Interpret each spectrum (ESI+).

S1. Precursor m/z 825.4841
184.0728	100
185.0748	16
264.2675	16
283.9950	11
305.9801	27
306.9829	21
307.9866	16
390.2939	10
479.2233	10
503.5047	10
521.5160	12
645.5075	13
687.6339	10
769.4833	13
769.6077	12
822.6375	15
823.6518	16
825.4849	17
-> Formula: undetermined. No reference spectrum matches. tR 9.0 min.

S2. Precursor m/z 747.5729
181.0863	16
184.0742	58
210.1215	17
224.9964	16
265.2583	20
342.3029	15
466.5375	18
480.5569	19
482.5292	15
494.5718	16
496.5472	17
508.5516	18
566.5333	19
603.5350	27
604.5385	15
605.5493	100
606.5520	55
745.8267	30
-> Tentative composition C41H81NO8P+. The selected precursor is its M+1 isotope peak. tR 12.7 min.

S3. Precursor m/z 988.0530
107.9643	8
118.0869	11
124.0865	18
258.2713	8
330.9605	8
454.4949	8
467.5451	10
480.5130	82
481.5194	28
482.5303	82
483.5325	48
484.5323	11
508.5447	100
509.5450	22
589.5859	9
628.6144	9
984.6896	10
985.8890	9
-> Small ions: 124.0865 C6H10N3+, 118.0869 C5H12NO2+. Formula: undetermined. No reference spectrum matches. tR 12.8 min.

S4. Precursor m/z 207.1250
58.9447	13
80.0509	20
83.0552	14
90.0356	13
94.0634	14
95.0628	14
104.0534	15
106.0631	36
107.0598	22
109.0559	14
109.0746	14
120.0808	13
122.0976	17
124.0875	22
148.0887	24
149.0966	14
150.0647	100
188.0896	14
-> Small ions: 149.0966 C10H13O+, 120.0808 C8H10N+, 107.0598 C6H7N2+. Formula: undetermined. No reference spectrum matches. tR 13.1 min.

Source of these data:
Source given for the study: Pseudomonas aeruginosa group
MS platform: maXis
Sample metadata: material: sputum culture in artificial CF medium; setting: pH 6
Title: WinCF pH Experiments
MassIVE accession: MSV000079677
